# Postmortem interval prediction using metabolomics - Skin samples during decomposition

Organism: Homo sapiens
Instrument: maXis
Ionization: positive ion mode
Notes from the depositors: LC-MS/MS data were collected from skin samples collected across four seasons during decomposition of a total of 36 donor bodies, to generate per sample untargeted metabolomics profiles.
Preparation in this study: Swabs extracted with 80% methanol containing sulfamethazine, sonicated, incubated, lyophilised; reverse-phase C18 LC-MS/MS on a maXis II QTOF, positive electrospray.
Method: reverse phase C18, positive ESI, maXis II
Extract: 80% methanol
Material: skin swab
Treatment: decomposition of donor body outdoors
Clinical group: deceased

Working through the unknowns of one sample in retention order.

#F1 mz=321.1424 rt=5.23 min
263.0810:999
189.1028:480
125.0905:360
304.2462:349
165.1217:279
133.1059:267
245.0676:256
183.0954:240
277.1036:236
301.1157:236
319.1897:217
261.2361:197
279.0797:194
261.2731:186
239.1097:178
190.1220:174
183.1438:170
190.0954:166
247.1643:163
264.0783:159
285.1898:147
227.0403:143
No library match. Formula: undetermined. Precursor loses C5H8O4 to 189.1028. Small ions: 165.1217 C6H17N2O3+.

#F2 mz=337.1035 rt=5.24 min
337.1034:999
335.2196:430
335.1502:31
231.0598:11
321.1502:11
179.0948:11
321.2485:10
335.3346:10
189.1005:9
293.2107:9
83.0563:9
Best ion formula, uncertain: C18H18NaO5+. This ion alone may not settle the call.

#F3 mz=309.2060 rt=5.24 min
291.1952:999 <C18H27O3+ loss of H2O>
292.1965:352
273.1793:292
245.1902:187 <C17H25O+ loss of CH2O2 + H2O>
255.1645:155
179.1037:149
207.1375:140 <C13H19O2+>
192.9482:126
165.1082:118
207.1191:116 <C16H15+>
121.0944:115
274.1935:113
137.0770:112
109.0918:108
246.1965:102
155.0812:99
85.0660:97 <C5H9O+>
95.0543:94
293.1821:93
173.0813:91 <C8H13O4+>
293.2151:90
135.1094:86
Best ion formula, uncertain: C18H29O4+.

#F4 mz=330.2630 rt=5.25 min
149.0604:999 <C9H9O2+>
277.2151:175 <C18H29O2+ loss of 2 H2O + NH3>
295.2276:162 <C18H31O3+ loss of H2O + NH3>
176.9617:136
109.1042:127
105.0651:115
173.1107:113
149.1360:101
195.1431:95
287.2049:92
254.1119:91
171.1054:88
232.2200:82
278.2102:80 <C17H28NO2+ loss of CH8O2>
200.0482:79
271.1579:79
155.0774:77
232.1808:77
269.1818:76
295.1855:76
211.1417:71
147.1066:65
Best ion formula, uncertain: C18H36NO4+.

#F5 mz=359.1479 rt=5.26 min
163.0757:999 <C10H11O2+>
179.0706:527 <C10H11O3+>
164.0793:146
105.0348:137 <C7H5O+>
357.2177:92
163.0402:86 <C9H7O3+>
323.2249:75
121.0315:58
180.0735:57
281.2123:54
359.1438:50
121.0649:39
163.1589:38
127.0571:36
105.0050:34
181.0687:34
128.1177:32
173.1349:31
121.0025:29
342.3037:29
107.0415:28
241.1784:28
Ion C20H23O6+, likely [M+H]+ of C20H22O6; structure open. A better scan would help confirm this.

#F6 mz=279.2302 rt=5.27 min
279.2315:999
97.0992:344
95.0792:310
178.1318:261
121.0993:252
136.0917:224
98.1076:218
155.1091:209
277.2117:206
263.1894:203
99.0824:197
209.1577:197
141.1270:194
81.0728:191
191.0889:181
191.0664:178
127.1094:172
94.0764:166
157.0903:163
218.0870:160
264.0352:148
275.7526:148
Best ion formula, uncertain: C18H31O2+. A better scan would help confirm this. Much of the strong signal is not assigned to this ion.

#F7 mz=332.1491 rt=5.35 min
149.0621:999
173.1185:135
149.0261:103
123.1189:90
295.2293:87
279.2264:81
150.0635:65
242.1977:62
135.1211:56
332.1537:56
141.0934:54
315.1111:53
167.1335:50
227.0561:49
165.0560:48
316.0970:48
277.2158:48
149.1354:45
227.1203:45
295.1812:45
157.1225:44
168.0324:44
Best ion formula, uncertain: C18H22NO5+. A better scan would help confirm this. Much of the strong signal is not assigned to this ion.

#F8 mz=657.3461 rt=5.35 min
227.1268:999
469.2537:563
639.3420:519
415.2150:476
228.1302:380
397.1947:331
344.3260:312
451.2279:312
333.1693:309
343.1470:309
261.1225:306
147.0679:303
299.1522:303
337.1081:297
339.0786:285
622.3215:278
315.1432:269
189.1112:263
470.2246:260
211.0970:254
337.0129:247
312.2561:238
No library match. Formula: undetermined. Precursor loses H2O to 639.3420.

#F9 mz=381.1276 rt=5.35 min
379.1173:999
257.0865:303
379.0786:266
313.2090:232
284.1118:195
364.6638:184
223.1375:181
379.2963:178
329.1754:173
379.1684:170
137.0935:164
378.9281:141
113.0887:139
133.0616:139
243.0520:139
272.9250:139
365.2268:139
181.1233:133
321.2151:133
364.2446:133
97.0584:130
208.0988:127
Ion formula C20H22NaO6+; adduct and structure open. This ion alone may not settle the call.

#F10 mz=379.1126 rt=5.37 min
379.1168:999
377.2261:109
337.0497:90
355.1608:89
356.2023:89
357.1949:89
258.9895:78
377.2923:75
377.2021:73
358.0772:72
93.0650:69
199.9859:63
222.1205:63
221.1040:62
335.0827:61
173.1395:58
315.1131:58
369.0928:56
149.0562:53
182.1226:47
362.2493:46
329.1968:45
Best ion formula, uncertain: C20H20NaO6+. This ion alone may not settle the call.

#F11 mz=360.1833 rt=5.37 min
163.0759:999 <C10H11O2+>
179.0701:278 <C10H11O3+>
105.0335:261 <C7H5O+>
168.1167:87
179.1040:86
193.0901:80
312.2764:68
199.1287:66
171.0907:63
227.1080:62 <C15H15O2+>
229.1426:62 <C12H21O4+>
162.1284:61 <C11H16N+>
151.1191:58
281.2527:58
325.1209:58
102.0608:57
219.1607:57
323.2139:57
211.0519:56
163.0339:53
209.1620:53
307.2603:53
Best ion formula, uncertain: C20H26NO5+. A better scan would help confirm this.

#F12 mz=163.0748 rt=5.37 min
163.0763:999 <C10H11O2+ precursor>
105.0349:270 <C7H5O+ loss of C3H6O>
121.0983:122
Ion formula C10H11O2+; adduct and structure open. A better scan would help confirm this.
Structure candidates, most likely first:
Allyl benzoate, C=CCOC(=O)c1ccccc1 as [M+H]+: 0.21
Benzoylacetone, CC(=O)CC(=O)c1ccccc1 as [M+H]+: 0.14
3-hydroxypropyl benzoate, O=C(OCCCO)c1ccccc1 as [M+H-H2O]+: 0.04
not listed: 0.61

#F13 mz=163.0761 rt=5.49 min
163.0755:999 <C10H11O2+ precursor>
105.0333:605 <C7H5O+ loss of C3H6O>
105.0699:108 <C8H9+ loss of C2H2O2>
105.3681:31
Ion formula C10H11O2+; adduct and structure open. A better scan would help confirm this.
Structure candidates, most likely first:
Allyl benzoate, C=CCOC(=O)c1ccccc1 as [M+H]+: 0.19
Benzoylacetone, CC(=O)CC(=O)c1ccccc1 as [M+H]+: 0.12
3-hydroxypropyl benzoate, O=C(OCCCO)c1ccccc1 as [M+H-H2O]+: 0.04
not listed: 0.65

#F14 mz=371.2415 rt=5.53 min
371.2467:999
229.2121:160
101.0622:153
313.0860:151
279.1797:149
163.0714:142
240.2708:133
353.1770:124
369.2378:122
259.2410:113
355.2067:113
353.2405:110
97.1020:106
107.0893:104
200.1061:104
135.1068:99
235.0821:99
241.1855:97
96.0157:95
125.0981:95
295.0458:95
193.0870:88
Best ion formula, uncertain: C20H35O6+. This ion alone may not settle the call.

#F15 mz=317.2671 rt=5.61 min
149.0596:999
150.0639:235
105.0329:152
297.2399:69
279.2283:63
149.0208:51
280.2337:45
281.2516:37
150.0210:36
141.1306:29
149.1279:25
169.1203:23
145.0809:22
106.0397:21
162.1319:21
Ion formula C18H37O4+; adduct and structure open. A better scan would help confirm this.

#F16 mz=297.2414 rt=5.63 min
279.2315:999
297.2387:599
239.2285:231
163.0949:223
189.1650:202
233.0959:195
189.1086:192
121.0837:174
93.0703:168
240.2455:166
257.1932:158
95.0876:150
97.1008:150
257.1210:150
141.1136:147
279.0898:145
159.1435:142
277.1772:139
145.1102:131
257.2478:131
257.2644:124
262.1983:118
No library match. Formula candidates: C18H33O3+ 0.41. Precursor loses H2O to 279.2315. Small ions: 97.1008 C7H13+, 93.0703 C7H9+.

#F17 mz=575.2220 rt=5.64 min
337.1054:999
261.1042:759
365.1344:273 <C20H22NaO5+>
338.1041:227
366.1366:126
368.1927:118
227.1290:79 <C12H19O4+>
262.1155:76
337.2536:69
371.2402:66 <C27H31O+>
379.1603:63
263.1327:57
269.1288:56
169.0854:52
261.0410:52 <C13H9O6+>
557.2686:50
213.1139:49 <C11H17O4+>
366.1133:48
211.0094:48 <C5H7O9+>
243.1624:46
345.1948:43 <C17H29O7+>
347.1745:43
Ion C31H36NaO9+, likely [M+Na]+ of C31H36O9; structure open. A better scan would help confirm this.

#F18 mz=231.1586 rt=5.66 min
101.0235:999 <C4H5O3+>
157.0852:484 <C8H13O3+ from *C(=O)CCC(=O)OCCCC>
231.1595:69 <C12H23O4+ precursor>
102.0259:68
175.0950:47 <C8H15O4+ from *OC(=O)CCC(=O)OCCCC>
176.0988:45
119.0401:37
100.9900:28
119.0246:23
158.0757:21
Likely Dibutyl succinate, CCCCOC(=O)CCC(=O)OCCCC (C12H22O4, [M+H]+). Likely class: Fatty Acyls.
Structure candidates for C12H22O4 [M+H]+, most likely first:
Dibutyl succinate, CCCCOC(=O)CCC(=O)OCCCC: 0.81
not listed: 0.19

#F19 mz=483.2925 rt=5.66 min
253.1407:999 <C12H22NaO4+>
465.3098:282
254.1490:151
466.3236:43
466.2944:34
149.0585:31
291.2162:30
447.3004:30
467.2871:30
287.2045:28
105.0382:26
419.3133:26
151.1121:25
337.2389:25
239.1052:24
481.3349:23
175.1146:23
184.9450:23
197.1196:23
401.3094:22
268.0695:21
421.3379:21
Best ion formula, uncertain: C24H44NaO8+. A better scan would help confirm this.

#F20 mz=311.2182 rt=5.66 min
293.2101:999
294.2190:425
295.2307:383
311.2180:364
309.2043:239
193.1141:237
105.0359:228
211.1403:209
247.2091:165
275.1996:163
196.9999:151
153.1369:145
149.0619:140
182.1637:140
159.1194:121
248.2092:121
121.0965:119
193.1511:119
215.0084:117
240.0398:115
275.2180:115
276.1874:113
Ion formula C18H31O4+; adduct and structure open. A better scan would help confirm this. Much of the strong signal is not assigned to this ion.

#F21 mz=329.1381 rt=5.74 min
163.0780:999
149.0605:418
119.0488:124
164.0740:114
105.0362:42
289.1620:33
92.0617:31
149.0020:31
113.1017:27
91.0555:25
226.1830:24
Best ion formula, uncertain: C19H21O5+. A better scan would help confirm this. Much of the strong signal is not assigned to this ion.

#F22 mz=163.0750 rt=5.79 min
163.0774:999
105.0335:657 <C7H5O+ loss of C3H6O>
93.0719:117
135.0424:112 <C8H7O2+ loss of C2H4>
135.1218:48
105.1059:45
Ion C10H11O2+, likely [M+H]+ of C10H10O2; structure open.
Structure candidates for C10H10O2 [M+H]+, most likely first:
Allyl benzoate, C=CCOC(=O)c1ccccc1: 0.25
1-(7-methoxycyclohepta-1,3,4,6-tetraen-1-yl)ethanone, COC1=CC=C=CC=C1C(C)=O: 0.13
Benzoylacetone, CC(=O)CC(=O)c1ccccc1: 0.12
5-methylidene-4-oxatricyclo[5.2.1.02,6]dec-8-en-3-one, C=C1OC(=O)C2C3C=CC(C3)C12: 0.11
not listed: 0.39
